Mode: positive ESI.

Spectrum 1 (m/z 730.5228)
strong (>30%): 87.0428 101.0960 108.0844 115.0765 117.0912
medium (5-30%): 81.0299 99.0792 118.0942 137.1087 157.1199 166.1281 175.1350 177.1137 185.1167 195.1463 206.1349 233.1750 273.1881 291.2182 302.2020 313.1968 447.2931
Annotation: Fragments with one fitting formula: 117.0912 C6H13O2+, 101.0960 C6H13O+. Formula: undetermined. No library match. Retention 8.5 min.

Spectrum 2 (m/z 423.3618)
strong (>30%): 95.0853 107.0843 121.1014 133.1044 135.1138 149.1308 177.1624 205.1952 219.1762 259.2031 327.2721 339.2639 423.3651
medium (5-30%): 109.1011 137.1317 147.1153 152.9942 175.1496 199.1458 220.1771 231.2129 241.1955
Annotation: Fragments with one fitting formula: 137.1317 C10H17+, 121.1014 C9H13+, 109.1011 C8H13+, 95.0853 C7H11+. Formula: undetermined. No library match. Retention 8.2 min.

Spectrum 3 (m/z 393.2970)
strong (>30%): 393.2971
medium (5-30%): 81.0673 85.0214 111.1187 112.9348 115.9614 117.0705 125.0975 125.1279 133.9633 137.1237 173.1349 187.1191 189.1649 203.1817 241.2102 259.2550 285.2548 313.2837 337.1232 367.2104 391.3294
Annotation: Tentative composition C22H42NaO4+. This ion alone may not settle the call. Retention 7.5 min.

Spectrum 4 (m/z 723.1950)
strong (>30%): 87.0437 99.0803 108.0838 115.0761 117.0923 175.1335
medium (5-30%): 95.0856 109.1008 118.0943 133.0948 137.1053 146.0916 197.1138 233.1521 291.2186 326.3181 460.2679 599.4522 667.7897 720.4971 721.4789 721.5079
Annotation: Fragments with one fitting formula: 146.0916 C5H12N3O2+, 109.1008 C8H13+, 99.0803 C6H11O+, 95.0856 C7H11+, 87.0437 C4H7O2+. Formula: undetermined. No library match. Retention 8.4 min.

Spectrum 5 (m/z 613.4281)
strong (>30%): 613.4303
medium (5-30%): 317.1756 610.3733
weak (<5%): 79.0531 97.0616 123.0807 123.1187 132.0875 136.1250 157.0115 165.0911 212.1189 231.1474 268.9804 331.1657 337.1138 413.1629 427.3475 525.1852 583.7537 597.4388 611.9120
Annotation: Fragments with one fitting formula: 165.0911 C10H13O2+, 123.0807 C8H11O+. Formula: undetermined. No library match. Retention 7.3 min.

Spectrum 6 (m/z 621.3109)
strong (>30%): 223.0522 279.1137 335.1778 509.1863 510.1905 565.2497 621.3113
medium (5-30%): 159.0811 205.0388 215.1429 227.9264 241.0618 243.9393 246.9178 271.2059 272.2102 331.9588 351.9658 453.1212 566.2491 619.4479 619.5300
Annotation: Ion C33H51O7P2+, likely [M+H]+ of C33H50O7P2; structure open. This scan alone may not settle the call. Retention 8.2 min.
Peak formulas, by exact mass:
205.0388: C4H15O5P2+
215.1429: C15H19O+
223.0522: C11H12O3P+
241.0618: C11H14O4P+
271.2059: C19H27O+
279.1137: C15H20O3P+
335.1778: C26H23+
453.1212: C21H27O7P2+ (C12H24 lost)
621.3113: C33H51O7P2+ (precursor)

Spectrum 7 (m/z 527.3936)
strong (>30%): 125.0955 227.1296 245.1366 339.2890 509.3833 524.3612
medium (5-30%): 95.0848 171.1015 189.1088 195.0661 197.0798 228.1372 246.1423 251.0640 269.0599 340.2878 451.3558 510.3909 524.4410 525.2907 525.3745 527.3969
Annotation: Fragments with one fitting formula: 171.1015 C9H15O3+, 125.0955 C8H13O+, 95.0848 C7H11+. Formula: undetermined. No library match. Retention 7.5 min.

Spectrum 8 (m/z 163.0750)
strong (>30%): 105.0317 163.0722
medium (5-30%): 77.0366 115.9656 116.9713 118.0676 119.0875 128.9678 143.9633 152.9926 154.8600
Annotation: Tentative composition C10H11O2+. This scan alone may not settle the call. Much of the strong signal is not assigned to this ion. Retention 7.6 min.

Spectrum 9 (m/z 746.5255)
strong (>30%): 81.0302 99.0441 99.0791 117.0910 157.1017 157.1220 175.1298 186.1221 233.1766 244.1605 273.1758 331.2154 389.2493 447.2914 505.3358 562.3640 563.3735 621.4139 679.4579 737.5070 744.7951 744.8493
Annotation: Fragments with one fitting formula: 157.1220 C9H17O2+, 117.0910 C6H13O2+, 99.0441 C5H7O2+. Formula: undetermined. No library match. Retention 8.3 min.

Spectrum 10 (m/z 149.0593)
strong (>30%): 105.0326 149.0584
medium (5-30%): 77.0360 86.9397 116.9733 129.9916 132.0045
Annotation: Tentatively Cinnamic acid, O=C(O)C=Cc1ccccc1 (C9H8O2, [M+H]+). Retention 7.5 min.

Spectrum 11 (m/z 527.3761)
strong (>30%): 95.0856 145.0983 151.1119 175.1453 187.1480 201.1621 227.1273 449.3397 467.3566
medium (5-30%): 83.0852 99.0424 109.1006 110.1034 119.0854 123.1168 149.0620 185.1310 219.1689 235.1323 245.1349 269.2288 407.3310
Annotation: Fragments with one fitting formula: 151.1119 C10H15O+, 123.1168 C9H15+, 119.0854 C9H11+, 109.1006 C8H13+, 95.0856 C7H11+, 83.0852 C6H11+. Formula: undetermined. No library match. Retention 7.6 min.

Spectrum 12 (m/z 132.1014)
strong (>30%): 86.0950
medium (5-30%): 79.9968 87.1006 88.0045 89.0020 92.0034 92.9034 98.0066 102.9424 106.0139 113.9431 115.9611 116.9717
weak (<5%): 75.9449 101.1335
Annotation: Tentative composition C6H14NO2+. Retention 7.5 min.

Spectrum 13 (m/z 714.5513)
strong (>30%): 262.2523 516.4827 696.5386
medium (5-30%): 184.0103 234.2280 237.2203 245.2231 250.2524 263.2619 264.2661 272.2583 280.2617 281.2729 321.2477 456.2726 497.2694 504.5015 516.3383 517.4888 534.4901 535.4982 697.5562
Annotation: Ion C40H76NO9+, likely [M+H]+ of C40H75NO9; structure open. Retention 8.3 min.
Peak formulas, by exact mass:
237.2203: C16H29O+
250.2524: C17H32N+
262.2523: C18H32N+
272.2583: C16H34NO2+
696.5386: C40H74NO8+ (H2O lost)

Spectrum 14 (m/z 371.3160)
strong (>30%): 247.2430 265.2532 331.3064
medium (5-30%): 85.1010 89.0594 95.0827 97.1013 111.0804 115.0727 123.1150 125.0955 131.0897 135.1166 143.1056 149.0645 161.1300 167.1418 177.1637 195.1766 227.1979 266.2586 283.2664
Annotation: Ion formula C22H43O4+; adduct and structure open. This scan alone may not settle the call. Retention 7.5 min.

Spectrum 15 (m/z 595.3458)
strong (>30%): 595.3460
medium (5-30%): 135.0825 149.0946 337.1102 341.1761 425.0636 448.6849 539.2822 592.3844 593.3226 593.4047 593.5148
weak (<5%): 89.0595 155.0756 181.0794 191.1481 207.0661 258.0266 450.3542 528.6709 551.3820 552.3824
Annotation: Precursor loses C4H8 to 539.2822. Fragments with one fitting formula: 89.0595 C4H9O2+. Possible markers: 89.0595 (polyethylene glycol unit). Formula: undetermined. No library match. Retention 7.7 min.

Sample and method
Sample origin: Homo sapiens
MS platform: maXis
Recent antibiotic use: <6 months
Extract: ethanol extraction
Material: stool
Study: CMI - UVA Fecal Metabolomics 10.11.2018
